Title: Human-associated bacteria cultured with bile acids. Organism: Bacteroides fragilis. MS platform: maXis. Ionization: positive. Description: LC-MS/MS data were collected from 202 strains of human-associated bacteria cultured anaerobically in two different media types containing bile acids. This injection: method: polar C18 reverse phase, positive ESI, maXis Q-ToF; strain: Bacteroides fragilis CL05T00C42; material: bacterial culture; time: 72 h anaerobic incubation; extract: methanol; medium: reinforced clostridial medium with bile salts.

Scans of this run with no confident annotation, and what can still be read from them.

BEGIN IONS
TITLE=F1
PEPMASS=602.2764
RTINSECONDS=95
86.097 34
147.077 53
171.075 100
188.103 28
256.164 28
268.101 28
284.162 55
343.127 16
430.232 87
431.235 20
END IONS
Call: C24H40N7O11+; most likely C24H39N7O11 as [M+H]+. No structure assigned. A better scan would help confirm this. Estimated probability 0.84.
Peaks: 343.127 C15H21NO8+• | 284.162 C14H18N7+ | 188.103 C7H14N3O3+ | 171.075 C5H9N5O2+• | 147.077 C5H11N2O3+ | 86.097 C5H12N+

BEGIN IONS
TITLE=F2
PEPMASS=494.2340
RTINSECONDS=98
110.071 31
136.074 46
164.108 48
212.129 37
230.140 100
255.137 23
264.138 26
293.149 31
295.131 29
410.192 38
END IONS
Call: C20H36N3O11+; most likely C20H35N3O11 as [M+H]+. No structure assigned. A better scan would help confirm this. Estimated probability 0.70.
Peaks: 410.192 C19H28N3O7+ (CH8O4 lost) | 264.138 C18H18NO+ | 255.137 C17H19O2+ | 230.140 C14H18N2O+• | 212.129 C11H18NO3+ | 110.071 C5H8N3+

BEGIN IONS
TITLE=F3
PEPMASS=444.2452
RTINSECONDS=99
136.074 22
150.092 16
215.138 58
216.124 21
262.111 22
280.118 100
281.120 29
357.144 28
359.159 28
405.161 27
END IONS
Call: C19H34N5O7+; most likely C19H33N5O7 as [M+H]+. No structure assigned. A better scan would help confirm this. Estimated probability 0.89.
Peaks: 280.118 C14H18NO5+ (C5H16N4O2 lost) | 215.138 C10H19N2O3+ | 150.092 C9H12NO+
Ranked candidates for C19H33N5O7 [M+H]+: 10% CC(C)C(NC(=O)C1CCCN1C(=O)C(NC(=O)C(N)CCC(N)=O)C(C)O)C(=O)O (in silico) | 90% not listed

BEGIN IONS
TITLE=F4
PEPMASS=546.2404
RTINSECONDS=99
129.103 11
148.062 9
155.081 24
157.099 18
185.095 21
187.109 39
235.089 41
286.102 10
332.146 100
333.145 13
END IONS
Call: Best ion formula, uncertain: C22H36N5O11+. A better scan would help confirm this. Estimated probability 0.79.
Peaks: 333.145 C17H21N2O5+ | 286.102 C11H16N3O6+ | 185.095 C11H11N3+• | 155.081 C7H11N2O2+ | 148.062 C6H6N5+

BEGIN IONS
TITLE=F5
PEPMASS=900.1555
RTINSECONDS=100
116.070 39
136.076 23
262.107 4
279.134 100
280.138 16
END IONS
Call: Small ions: 136.076 C8H10NO+, 116.070 C5H10NO2+. Commonly read as 136.076 (tyrosine immonium), though other structures fit. Formula: undetermined. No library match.

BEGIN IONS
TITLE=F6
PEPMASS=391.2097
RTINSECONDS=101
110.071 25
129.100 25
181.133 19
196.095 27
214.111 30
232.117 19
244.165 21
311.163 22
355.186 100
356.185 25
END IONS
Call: C17H31N2O8+; most likely C17H30N2O8 as [M+H]+. No structure assigned. A better scan would help confirm this. Estimated probability 0.71.
Peaks: 355.186 C17H27N2O6+ (2 H2O lost) | 232.117 C10H18NO5+ (C7H13NO3 lost) | 214.111 C13H14N2O+• | 181.133 C10H17N2O+

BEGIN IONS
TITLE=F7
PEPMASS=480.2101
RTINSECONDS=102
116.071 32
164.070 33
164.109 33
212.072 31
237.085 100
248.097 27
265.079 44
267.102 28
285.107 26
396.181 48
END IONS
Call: Small ions: 116.071 C5H10NO2+. Formula: undetermined. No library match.

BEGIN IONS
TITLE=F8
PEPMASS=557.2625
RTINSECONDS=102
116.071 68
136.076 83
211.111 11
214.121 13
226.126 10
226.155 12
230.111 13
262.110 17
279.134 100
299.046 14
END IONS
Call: Best ion formula, uncertain: C28H37N4O8+. This ion alone may not settle the call. Estimated probability 0.52.
Peaks: 279.134 C14H19N2O4+ | 262.110 C17H14N2O+• | 226.155 C11H20N3O2+ | 211.111 C15H15O+ | 136.076 C8H10NO+ | 116.071 C5H10NO2+

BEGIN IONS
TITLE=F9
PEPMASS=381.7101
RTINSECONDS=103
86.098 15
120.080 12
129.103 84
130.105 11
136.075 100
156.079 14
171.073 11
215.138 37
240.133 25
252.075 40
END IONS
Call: Small ions: 120.080 C8H10N+. Formula: undetermined. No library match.

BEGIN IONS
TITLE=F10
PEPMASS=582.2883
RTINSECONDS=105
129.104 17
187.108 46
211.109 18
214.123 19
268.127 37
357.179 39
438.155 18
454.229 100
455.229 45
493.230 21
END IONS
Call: Formula: undetermined. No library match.

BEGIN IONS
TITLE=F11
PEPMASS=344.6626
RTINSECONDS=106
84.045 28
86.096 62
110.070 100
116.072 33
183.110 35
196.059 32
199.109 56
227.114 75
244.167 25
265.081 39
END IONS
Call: Small ions: 110.070 C5H8N3+, 86.096 C5H12N+, 84.045 C4H6NO+. Commonly read as 110.070 (histidine immonium), 86.096 (leucine or isoleucine immonium), 84.045 (glutamate or glutamine fragment), though other structures fit. Formula: undetermined. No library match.

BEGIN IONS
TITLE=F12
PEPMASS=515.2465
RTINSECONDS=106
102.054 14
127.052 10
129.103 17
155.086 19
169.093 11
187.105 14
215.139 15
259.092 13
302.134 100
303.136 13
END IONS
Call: C21H35N6O9+; most likely C21H34N6O9 as [M+H]+. No structure assigned. A better scan would help confirm this. Estimated probability 0.90.
Peaks: 302.134 C12H20N3O6+ | 259.092 C10H15N2O6+ | 215.139 C10H19N2O3+ | 155.086 C12H11+ | 129.103 C6H13N2O+
Ranked candidates for C21H34N6O9 [M+H]+: 17% CC(C)C(NC(=O)C(N)CC(N)=O)C(=O)N1CCCC1C(=O)NCC(=O)NC(CCC(=O)O)C(=O)O (in silico) | 83% not listed

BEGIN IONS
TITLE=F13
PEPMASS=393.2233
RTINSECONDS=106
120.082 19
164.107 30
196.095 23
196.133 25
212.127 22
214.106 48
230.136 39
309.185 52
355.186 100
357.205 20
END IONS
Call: Best ion formula, uncertain: C17H33N2O8+. A better scan would help confirm this.

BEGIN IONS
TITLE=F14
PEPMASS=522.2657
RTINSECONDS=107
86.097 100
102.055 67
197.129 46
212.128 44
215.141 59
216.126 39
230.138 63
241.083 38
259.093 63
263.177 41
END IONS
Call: Small ions: 102.055 C4H8NO2+, 86.097 C5H12N+. Commonly read as 86.097 (leucine or isoleucine immonium), though other structures fit. Formula: undetermined. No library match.

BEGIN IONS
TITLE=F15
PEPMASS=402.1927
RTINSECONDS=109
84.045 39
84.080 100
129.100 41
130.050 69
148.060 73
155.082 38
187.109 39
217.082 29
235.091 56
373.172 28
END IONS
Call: Small ions: 130.050 C5H8NO3+, 84.080 C5H10N+, 84.045 C4H6NO+. Commonly read as 84.080 (lysine or pipecolate immonium), 84.045 (glutamate or glutamine fragment), though other structures fit. Formula: undetermined. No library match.

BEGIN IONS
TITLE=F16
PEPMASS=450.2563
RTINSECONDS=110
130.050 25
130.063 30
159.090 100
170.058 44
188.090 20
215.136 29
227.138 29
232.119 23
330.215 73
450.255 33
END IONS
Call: Small ions: 130.050 C5H8NO3+. Formula: undetermined. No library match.

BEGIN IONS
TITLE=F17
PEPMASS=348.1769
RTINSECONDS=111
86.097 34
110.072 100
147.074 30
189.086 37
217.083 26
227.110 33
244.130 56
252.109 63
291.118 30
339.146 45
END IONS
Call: Best ion formula, uncertain: C14H26N3O7+. A better scan would help confirm this. Estimated probability 0.76.
Peaks: 291.118 C11H19N2O7+ (C3H7N lost) | 252.109 C9H18NO7+ (C5H8N2 lost) | 244.130 C10H18N3O4+ (C4H8O3 lost) | 217.083 C8H13N2O5+ (C6H13NO2 lost) | 189.086 C7H13N2O4+ (C7H13NO3 lost) | 110.072 C5H8N3+

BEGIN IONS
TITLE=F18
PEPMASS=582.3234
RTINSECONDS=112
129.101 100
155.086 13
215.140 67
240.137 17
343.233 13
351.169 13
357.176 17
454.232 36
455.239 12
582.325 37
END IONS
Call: C26H44N7O8+; most likely C26H43N7O8 as [M+H]+. No structure assigned. Estimated probability 0.81.
Peaks: 582.325 C26H44N7O8+ (precursor) | 357.176 C15H25N4O6+ | 351.169 C18H25NO6+• | 343.233 C16H31N4O4+ | 240.137 C16H18NO+ | 215.140 C10H19N2O3+ | 155.086 C12H11+
Ranked candidates for C26H43N7O8 [M+H]+: 14% CC(C)C(NC(=O)C1CCCN1C(=O)C(CCCCN)NC(=O)C(CCC(N)=O)NC(=O)C1CCC(=O)N1)C(=O)O (in silico) | 86% not listed

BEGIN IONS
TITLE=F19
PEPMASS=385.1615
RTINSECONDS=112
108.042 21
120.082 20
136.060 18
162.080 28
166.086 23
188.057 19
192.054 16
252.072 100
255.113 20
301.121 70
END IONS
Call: C17H25N2O8+; most likely C17H24N2O8 as [M+H]+. No structure assigned. Estimated probability 0.86.
Peaks: 255.113 C15H15N2O2+ (C2H10O6 lost) | 252.072 C8H14NO8+ (C9H11N lost) | 192.054 C9H8N2O3+• | 166.086 C9H12NO2+ | 136.060 C4H10NO4+ | 120.082 C8H10N+
Ranked candidates for C17H24N2O8 [M+H]+: 17% O=C(CNCC(=O)C(O)C(O)C(O)CO)NC(Cc1ccccc1)C(=O)O (in silico) | 83% not listed

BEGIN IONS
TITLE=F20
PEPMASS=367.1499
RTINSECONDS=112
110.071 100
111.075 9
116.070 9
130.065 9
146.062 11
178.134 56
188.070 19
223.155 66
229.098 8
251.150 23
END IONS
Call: Composition C17H23N2O7+; not identified further.

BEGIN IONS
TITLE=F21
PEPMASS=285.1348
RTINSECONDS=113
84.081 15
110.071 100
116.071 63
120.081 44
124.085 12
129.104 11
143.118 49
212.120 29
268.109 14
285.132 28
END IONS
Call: C15H17N4O2+; most likely C15H16N4O2 as [M+H]+. No structure assigned. Estimated probability 0.77.
Peaks: 285.132 C15H17N4O2+ (precursor) | 268.109 C15H14N3O2+ (NH3 lost) | 120.081 C8H10N+ (C7H7N3O2 lost) | 116.071 C5H10NO2+ (C10H7N3 lost) | 110.071 C5H8N3+ (C10H9NO2 lost) | 84.081 C5H10N+
Ranked candidates for C15H16N4O2 [M+H]+: 22% CYCLO(-HIS-PHE), O=C1NC(Cc2cnc[nH]2)C(=O)NC1Cc1ccccc1 | 78% not listed

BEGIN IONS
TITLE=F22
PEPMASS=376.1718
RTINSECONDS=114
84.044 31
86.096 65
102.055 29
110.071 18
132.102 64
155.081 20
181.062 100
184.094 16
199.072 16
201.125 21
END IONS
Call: Best ion formula, uncertain: C15H26N3O8+. Estimated probability 0.55.
Peaks: 201.125 C12H15N3+• | 199.072 C8H11N2O4+ (C7H15NO4 lost) | 181.062 C8H9N2O3+ (C7H17NO5 lost) | 155.081 C7H11N2O2+ | 132.102 C6H14NO2+ | 110.071 C5H8N3+ | 102.055 C4H8NO2+ | 86.096 C5H12N+ | 84.044 C4H6NO+
Ranked candidates for C15H25N3O8 [M+H]+: 15% Glu-Asp-Leu, CC(C)CC(NC(=O)C(CC(=O)O)NC(=O)C(N)CCC(=O)O)C(=O)O | 8% Glu-Asp-Ile, CCC(C)C(NC(=O)C(CC(=O)O)NC(=O)C(N)CCC(=O)O)C(=O)O | 7% Asp-Glu-Leu, CC(C)CC(NC(=O)C(CCC(=O)O)NC(=O)C(N)CC(=O)O)C(=O)O | 6% Asp-Glu-Ile, CCC(C)C(NC(=O)C(CCC(=O)O)NC(=O)C(N)CC(=O)O)C(=O)O | 64% not listed

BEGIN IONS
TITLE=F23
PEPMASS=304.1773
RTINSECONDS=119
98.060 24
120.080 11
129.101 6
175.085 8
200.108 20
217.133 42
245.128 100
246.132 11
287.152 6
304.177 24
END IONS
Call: Likely N=C(N)NCCCC1NC(=O)C(Cc2ccccc2)NC1=O or a close isomer (C15H21N5O2, [M+H]+). Class: Carboxylic acids and derivatives. Estimated probability 0.73.
Peaks: 304.177 C15H22N5O2+ (precursor) | 287.152 C15H19N4O2+ (NH3 lost) | 245.128 C14H17N2O2+ (CH5N3 lost) | 217.133 C13H17N2O+ (C2H5N3O lost) | 200.108 C13H14NO+ (C2H8N4O lost) | 129.101 C6H13N2O+ (C9H9N3O lost) | 120.080 C8H10N+ (C7H12N4O2 lost) | 98.060 C5H8NO+
Ranked candidates for C15H21N5O2 [M+H]+: 73% N=C(N)NCCCC1NC(=O)C(Cc2ccccc2)NC1=O | 27% not listed

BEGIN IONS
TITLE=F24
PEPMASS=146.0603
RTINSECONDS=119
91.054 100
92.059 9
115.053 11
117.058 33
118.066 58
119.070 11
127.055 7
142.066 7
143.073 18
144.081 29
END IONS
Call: Composition C9H8NO+; not identified further. A better scan would help confirm this. Estimated probability 0.97.
Peaks: 117.058 C8H7N+• | 91.054 C7H7+ (C2HNO lost)

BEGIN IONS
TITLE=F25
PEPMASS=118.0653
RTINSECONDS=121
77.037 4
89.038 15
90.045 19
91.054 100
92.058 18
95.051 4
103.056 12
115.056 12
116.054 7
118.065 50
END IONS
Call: Composition C8H8N+; not identified further. A better scan would help confirm this. Estimated probability 0.98.
Peaks: 118.065 C8H8N+ (precursor) | 91.054 C7H7+ (HCN lost) | 89.038 C7H5+ (CH3N lost)

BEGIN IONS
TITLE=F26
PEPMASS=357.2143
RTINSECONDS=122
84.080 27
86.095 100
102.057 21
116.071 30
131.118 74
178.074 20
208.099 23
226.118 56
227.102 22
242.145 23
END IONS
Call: Composition C16H29N4O5+; not identified further. Class: Carboxylic acids and derivatives. Estimated probability 1.00.
Peaks: 227.102 C10H15N2O4+ (C6H14N2O lost) | 226.118 C10H16N3O3+ (C6H13NO2 lost) | 208.099 C14H12N2+• | 178.074 C9H10N2O2+• | 131.118 C6H15N2O+ | 116.071 C5H10NO2+ | 84.080 C5H10N+

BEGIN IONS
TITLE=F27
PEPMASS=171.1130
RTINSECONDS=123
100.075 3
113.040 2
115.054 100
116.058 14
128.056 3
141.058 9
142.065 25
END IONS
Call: Best ion formula, uncertain: C8H15N2O2+. Much of the strong signal is not assigned to this ion.

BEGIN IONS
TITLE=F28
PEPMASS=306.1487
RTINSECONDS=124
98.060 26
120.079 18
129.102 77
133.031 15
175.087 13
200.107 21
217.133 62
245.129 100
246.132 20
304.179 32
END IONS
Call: Best ion formula, uncertain: C12H24N3O4S+. A better scan would help confirm this.

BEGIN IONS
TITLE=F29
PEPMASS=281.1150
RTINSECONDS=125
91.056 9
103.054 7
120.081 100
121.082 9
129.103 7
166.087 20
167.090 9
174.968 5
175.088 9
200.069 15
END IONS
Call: Likely Asp-Phe, NC(CC(=O)O)C(=O)NC(Cc1ccccc1)C(=O)O or a close isomer (C13H16N2O5, [M+H]+). Class: Carboxylic acids and derivatives. A better scan would help confirm this. Estimated probability 0.75.
Peaks: 200.069 C12H10NO2+ (CH7NO3 lost) | 120.081 C8H10N+ (C5H7NO5 lost) | 103.054 C8H7+ (C5H10N2O5 lost)
Ranked candidates for C13H16N2O5 [M+H]+: 75% Asp-Phe, NC(CC(=O)O)C(=O)NC(Cc1ccccc1)C(=O)O | 25% not listed

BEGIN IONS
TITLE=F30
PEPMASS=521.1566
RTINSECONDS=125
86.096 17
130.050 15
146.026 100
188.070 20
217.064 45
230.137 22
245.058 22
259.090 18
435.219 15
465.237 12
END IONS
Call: Small ions: 130.050 C5H8NO3+, 86.096 C5H12N+. Commonly read as 86.096 (leucine or isoleucine immonium), though other structures fit. Formula: undetermined. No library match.
